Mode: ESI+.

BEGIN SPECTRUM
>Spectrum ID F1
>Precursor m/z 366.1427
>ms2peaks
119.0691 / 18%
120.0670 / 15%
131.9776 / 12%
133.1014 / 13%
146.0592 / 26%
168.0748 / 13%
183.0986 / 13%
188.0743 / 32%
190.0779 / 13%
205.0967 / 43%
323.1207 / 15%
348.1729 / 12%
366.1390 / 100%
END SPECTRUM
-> Best ion formula, uncertain: C20H20N3O4+. A better scan would help confirm this. Estimated probability 0.70. Retention 1.2 min.
Ranked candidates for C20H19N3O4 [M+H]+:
  CC(=O)c1ccc(NC(=O)NC(Cc2c[nH]c3ccccc23)C(=O)O)cc1 (29%)
  something else (71%)
Peaks:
  m/z 119.0691 C5H11O3+
  m/z 133.1014 C10H13+
  m/z 146.0592 C9H8NO+
  m/z 168.0748 C7H10N3O2+
  m/z 205.0967 C11H13N2O2+
  m/z 366.1390 C20H20N3O4+ (precursor)

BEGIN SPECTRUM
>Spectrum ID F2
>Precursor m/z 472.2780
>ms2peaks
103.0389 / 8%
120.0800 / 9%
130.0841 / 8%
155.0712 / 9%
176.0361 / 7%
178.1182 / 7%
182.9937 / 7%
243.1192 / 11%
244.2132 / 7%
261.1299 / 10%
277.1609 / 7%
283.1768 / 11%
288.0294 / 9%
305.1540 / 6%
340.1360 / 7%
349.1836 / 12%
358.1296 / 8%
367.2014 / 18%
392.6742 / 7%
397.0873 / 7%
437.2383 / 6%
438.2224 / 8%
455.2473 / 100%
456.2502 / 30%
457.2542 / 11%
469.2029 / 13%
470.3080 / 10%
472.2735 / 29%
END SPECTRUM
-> Best ion formula, uncertain: C20H42NO11+. A better scan would help confirm this. Estimated probability 0.52. Retention 2.5 min.
Peaks:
  m/z 103.0389 C4H7O3+
  m/z 155.0712 C8H11O3+
  m/z 243.1192 C12H19O5+
  m/z 277.1609 C13H25O6+
  m/z 283.1768 C12H27O7+
  m/z 358.1296 C12H24NO11+
  m/z 437.2383 C20H37O10+ (loss of H2O + NH3)
  m/z 455.2473 C20H39O11+ (loss of NH3)
  m/z 472.2735 C20H42NO11+ (precursor)

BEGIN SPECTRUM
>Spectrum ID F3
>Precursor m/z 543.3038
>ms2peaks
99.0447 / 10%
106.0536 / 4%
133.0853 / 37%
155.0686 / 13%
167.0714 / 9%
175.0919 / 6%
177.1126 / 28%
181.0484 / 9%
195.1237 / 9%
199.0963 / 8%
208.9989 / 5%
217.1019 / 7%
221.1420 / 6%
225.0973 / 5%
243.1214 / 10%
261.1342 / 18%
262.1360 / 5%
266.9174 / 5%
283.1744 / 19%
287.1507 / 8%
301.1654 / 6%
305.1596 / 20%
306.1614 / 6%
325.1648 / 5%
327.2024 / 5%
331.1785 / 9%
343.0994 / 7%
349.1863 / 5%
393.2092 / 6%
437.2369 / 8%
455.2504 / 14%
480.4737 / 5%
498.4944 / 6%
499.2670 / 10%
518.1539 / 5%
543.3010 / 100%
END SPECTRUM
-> Best ion formula, uncertain: C24H47O13+. Estimated probability 0.59. Retention 2.7 min.
Ranked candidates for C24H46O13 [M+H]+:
  O=C(O)CCCCC(=O)OCCOCCOCCOCCOCCOCCOCCOCCOCCO (12%)
  O=C(CCCCC(=O)OCCOCCOCCOCCOCCO)OCCOCCOCCOCCO (in silico) (7%)
  something else (81%)
Peaks:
  m/z 99.0447 C5H7O2+
  m/z 133.0853 C6H13O3+
  m/z 155.0686 C8H11O3+
  m/z 177.1126 C8H17O4+
  m/z 181.0484 C9H9O4+
  m/z 195.1237 C8H19O5+
  m/z 199.0963 C10H15O4+
  m/z 217.1019 C17H13+
  m/z 225.0973 C8H17O7+
  m/z 243.1214 C12H19O5+
  m/z 261.1342 C12H21O6+
  m/z 283.1744 C12H27O7+
  m/z 287.1507 C14H23O6+
  m/z 305.1596 C14H25O7+
  m/z 327.2024 C14H31O8+
  m/z 349.1863 C16H29O8+
  m/z 393.2092 C18H33O9+
  m/z 437.2369 C20H37O10+
  m/z 455.2504 C20H39O11+ (loss of C4H8O2)
  m/z 499.2670 C22H43O12+ (loss of C2H4O)
  m/z 543.3010 C24H47O13+ (precursor)

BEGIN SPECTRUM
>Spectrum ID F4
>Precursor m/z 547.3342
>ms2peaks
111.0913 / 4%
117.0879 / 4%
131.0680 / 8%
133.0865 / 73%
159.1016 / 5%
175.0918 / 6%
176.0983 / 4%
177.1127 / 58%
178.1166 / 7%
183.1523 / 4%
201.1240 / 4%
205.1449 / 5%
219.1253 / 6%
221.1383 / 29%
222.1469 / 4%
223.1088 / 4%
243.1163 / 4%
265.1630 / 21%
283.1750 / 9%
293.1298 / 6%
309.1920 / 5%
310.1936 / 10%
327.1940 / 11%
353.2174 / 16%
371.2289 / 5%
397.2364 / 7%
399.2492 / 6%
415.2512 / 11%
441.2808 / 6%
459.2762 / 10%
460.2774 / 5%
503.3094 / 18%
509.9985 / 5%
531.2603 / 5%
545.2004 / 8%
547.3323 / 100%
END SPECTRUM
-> Likely dodecaethylene glycol, OCCOCCOCCOCCOCCOCCOCCOCCOCCOCCOCCOCCO (C24H50O13, [M+H]+). Likely class: Organooxygen compounds. Estimated probability 0.79. Retention 2.8 min.
Ranked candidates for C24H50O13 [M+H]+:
  dodecaethylene glycol, OCCOCCOCCOCCOCCOCCOCCOCCOCCOCCOCCOCCO (79%)
  something else (21%)
Peaks:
  m/z 131.0680 C6H11O3+
  m/z 133.0865 C6H13O3+ from *CCOCCOCCO
  m/z 159.1016 C8H15O3+
  m/z 177.1127 C8H17O4+ from *CCOCCOCCOCCO
  m/z 201.1240 C14H17O+
  m/z 221.1383 C10H21O5+ from *CCOCCOCCOCCOCCO
  m/z 223.1088 C16H15O+
  m/z 243.1163 C19H15+
  m/z 265.1630 C12H25O6+ from *CCOCCOCCOCCOCCOCCO
  m/z 283.1750 C12H27O7+ from *OCCOCCOCCOCCOCCOCCO
  m/z 309.1920 C14H29O7+ from *CCOCCOCCOCCOCCOCCOCCO
  m/z 353.2174 C16H33O8+ from *CCOCCOCCOCCOCCOCCOCCOCCO
  m/z 371.2289 C16H35O9+ from *OCCOCCOCCOCCOCCOCCOCCOCCO
  m/z 397.2364 C18H37O9+ from *CCOCCOCCOCCOCCOCCOCCOCCOCCO
  m/z 415.2512 C18H39O10+ from *OCCOCCOCCOCCOCCOCCOCCOCCOCCO
  m/z 459.2762 C20H43O11+ from *OCCOCCOCCOCCOCCOCCOCCOCCOCCOCCO
  m/z 547.3323 C24H51O13+ (precursor)

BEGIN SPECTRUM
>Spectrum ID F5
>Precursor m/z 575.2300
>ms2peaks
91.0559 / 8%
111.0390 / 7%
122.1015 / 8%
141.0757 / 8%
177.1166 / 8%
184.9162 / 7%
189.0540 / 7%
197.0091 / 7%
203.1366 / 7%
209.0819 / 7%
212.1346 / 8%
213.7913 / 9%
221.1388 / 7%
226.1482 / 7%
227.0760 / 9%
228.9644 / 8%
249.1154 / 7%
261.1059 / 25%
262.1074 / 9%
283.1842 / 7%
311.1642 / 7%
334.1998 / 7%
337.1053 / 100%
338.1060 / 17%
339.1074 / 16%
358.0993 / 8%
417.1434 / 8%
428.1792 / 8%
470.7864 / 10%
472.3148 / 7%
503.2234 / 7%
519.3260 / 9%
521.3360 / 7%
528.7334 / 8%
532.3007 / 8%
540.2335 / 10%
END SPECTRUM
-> [2M+Na]+ of C12H20O7; a weak lead is Triethyl citrate, CCOC(=O)CC(O)(CC(=O)OCC)C(=O)OCC or something close to it. Another ion of the same compound would help confirm this. Estimated probability 0.51. Retention 3.9 min.
Peaks:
  m/z 189.0540 C11H9O3+
  m/z 197.0091 C8H5O6+
  m/z 209.0819 C11H13O4+
  m/z 221.1388 C10H21O5+
  m/z 227.0760 C7H15O8+
  m/z 261.1059 C13H18NaO4+
  m/z 283.1842 C14H28NaO4+
  m/z 311.1642 C20H23O3+
  m/z 337.1053 C11H22NaO10+

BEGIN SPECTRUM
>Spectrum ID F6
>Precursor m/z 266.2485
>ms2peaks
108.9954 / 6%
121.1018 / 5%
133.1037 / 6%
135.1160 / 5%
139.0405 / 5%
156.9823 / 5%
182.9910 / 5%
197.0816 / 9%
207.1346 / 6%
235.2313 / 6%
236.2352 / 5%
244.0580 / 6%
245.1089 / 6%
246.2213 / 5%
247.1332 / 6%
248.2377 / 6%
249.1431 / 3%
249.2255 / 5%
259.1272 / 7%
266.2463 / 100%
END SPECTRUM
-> Best ion formula, uncertain: C17H32NO+. A better scan would help confirm this. Retention 4.4 min.

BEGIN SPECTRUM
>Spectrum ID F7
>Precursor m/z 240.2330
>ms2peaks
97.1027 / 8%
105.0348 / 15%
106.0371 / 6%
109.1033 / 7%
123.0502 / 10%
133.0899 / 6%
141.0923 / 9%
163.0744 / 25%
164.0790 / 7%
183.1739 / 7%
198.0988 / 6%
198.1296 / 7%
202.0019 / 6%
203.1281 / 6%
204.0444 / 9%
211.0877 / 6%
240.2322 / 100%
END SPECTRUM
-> Best ion formula, uncertain: C15H30NO+. May be an in-source fragment. Retention 4.5 min.

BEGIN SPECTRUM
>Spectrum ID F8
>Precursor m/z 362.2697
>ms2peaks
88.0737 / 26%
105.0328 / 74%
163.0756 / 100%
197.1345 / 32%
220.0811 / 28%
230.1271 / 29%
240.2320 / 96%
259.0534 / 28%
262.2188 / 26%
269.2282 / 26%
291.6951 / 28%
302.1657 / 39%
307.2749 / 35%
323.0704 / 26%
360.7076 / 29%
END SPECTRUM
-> Best ion formula, uncertain: C22H36NO3+. Estimated probability 0.74. Retention 4.6 min.
Peaks:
  m/z 88.0737 C4H10NO+
  m/z 105.0328 C7H5O+
  m/z 163.0756 C10H11O2+
  m/z 240.2320 C15H30NO+

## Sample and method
Organism: Homo sapiens
MS platform: maXis
Material: skin swab
Project: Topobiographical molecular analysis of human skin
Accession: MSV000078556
